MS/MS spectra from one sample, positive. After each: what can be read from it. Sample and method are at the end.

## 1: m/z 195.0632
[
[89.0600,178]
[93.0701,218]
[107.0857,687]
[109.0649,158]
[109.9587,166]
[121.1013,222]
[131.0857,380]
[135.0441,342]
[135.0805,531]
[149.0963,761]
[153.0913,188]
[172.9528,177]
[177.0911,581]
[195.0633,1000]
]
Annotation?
Ion formula probably C8H12NaO4+. Eluted at 1.2 min.

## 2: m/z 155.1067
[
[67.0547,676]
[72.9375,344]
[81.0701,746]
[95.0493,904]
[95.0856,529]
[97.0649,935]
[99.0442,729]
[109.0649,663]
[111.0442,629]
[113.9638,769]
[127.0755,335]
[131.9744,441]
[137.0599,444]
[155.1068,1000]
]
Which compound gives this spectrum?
Ion C9H15O2+, likely [M+H]+ of C9H14O2; structure open. Confidence 0.90. Eluted at 1.3 min.
Fragment ions: 67.0547 C5H7+ (C4H8O2 lost); 81.0701 C6H9+ (C3H6O2 lost); 95.0493 C6H7O+ (C3H8O lost); 95.0856 C7H11+ (C2H4O2 lost); 97.0649 C6H9O+ (C3H6O lost); 99.0442 C5H7O2+ (C4H8 lost); 109.0649 C7H9O+ (C2H6O lost); 111.0442 C6H7O2+ (C3H8 lost); 127.0755 C7H11O2+ (C2H4 lost); 155.1068 precursor

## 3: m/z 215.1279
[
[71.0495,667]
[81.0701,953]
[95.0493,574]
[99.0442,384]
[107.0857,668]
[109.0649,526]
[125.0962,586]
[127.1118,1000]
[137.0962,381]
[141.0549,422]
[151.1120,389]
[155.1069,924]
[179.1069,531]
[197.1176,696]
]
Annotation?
Composition C11H19O4+; not identified further. A better scan would help confirm this. Confidence 0.95. Eluted at 1.7 min.
Fragment ions: 71.0495 C4H7O+; 81.0701 C6H9+; 95.0493 C6H7O+; 99.0442 C5H7O2+; 107.0857 C8H11+; 109.0649 C7H9O+; 127.1118 C8H15O+ (C3H4O3 lost); 137.0962 C9H13O+ (C2H6O3 lost); 141.0549 C7H9O3+ (C4H10O lost); 155.1069 C9H15O2+ (C2H4O2 lost); 179.1069 C11H15O2+ (2 H2O lost); 197.1176 C11H17O3+ (H2O lost)

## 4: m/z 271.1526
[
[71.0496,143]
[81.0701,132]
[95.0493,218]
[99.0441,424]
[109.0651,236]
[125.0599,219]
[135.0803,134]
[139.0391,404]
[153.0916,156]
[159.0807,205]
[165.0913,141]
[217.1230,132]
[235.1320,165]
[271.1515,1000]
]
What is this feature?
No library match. Ranked ion formulas (unconfirmed): C14H23O5+ 0.32. Neutral losses: 2 H2O to 235.1320. By mass alone: 139.0391 C7H7O3+, 125.0599 C7H9O2+, 109.0651 C7H9O+, 99.0441 C5H7O2+, 95.0493 C6H7O+, 81.0701 C6H9+, 71.0496 C4H7O+. Eluted at 1.5 min.

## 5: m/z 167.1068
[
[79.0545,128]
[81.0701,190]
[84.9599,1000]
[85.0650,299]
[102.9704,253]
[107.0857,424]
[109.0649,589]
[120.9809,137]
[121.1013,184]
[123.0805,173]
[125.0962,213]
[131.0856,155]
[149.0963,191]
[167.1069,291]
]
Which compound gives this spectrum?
Ion C10H15O2+, likely [M+H]+ of C10H14O2; structure open. Confidence 0.84. Eluted at 1.3 min.
Fragment ions: 79.0545 C6H7+ (C4H8O2 lost); 81.0701 C6H9+ (C4H6O2 lost); 85.0650 C5H9O+ (C5H6O lost); 107.0857 C8H11+ (C2H4O2 lost); 109.0649 C7H9O+ (C3H6O lost); 131.0856 C10H11+ (2 H2O lost); 167.1069 precursor

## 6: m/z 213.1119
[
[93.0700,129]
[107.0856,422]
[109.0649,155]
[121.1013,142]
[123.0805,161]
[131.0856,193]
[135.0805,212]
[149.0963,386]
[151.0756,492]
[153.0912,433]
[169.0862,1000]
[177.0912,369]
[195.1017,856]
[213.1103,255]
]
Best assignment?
Composition C11H17O4+; not identified further. A better scan would help confirm this. Confidence 0.97. Eluted at 1.4 min.
Fragment ions: 93.0700 C7H9+; 107.0856 C8H11+; 109.0649 C7H9O+; 131.0856 C10H11+ (CH6O4 lost); 151.0756 C9H11O2+ (C2H6O2 lost); 169.0862 C9H13O3+ (C2H4O lost); 177.0912 C11H13O2+ (2 H2O lost); 195.1017 C11H15O3+ (H2O lost); 213.1103 precursor

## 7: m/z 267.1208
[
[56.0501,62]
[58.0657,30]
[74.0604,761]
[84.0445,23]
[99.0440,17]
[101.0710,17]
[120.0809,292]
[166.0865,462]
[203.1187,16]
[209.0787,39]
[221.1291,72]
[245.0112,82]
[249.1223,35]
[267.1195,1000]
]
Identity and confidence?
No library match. Formula: undetermined. By mass alone: 120.0809 C8H10N+, 74.0604 C3H8NO+, 56.0501 C3H6N+. Possible markers: 120.0809 (phenylalanine immonium). Eluted at 1.2 min.

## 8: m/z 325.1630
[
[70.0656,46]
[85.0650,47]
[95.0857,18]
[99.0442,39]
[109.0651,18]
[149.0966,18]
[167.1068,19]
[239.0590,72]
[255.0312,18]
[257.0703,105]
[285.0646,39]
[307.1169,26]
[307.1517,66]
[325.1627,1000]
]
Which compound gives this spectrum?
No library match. Formula: undetermined. Neutral losses: H2O to 307.1517. By mass alone: 109.0651 C7H9O+, 99.0442 C5H7O2+, 95.0857 C7H11+, 85.0650 C5H9O+, 70.0656 C4H8N+. Possible markers: 70.0656 (proline immonium). Eluted at 1.4 min.

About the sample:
Organism: Homo sapiens
Acquired on: Q Exactive
Clinical group: healthy
Extract: ethanol-water (9:1)
Material: oral cavity
Method: C18 positive ESI, Q Exactive
Dataset: Amerindians UrbanizationGradient
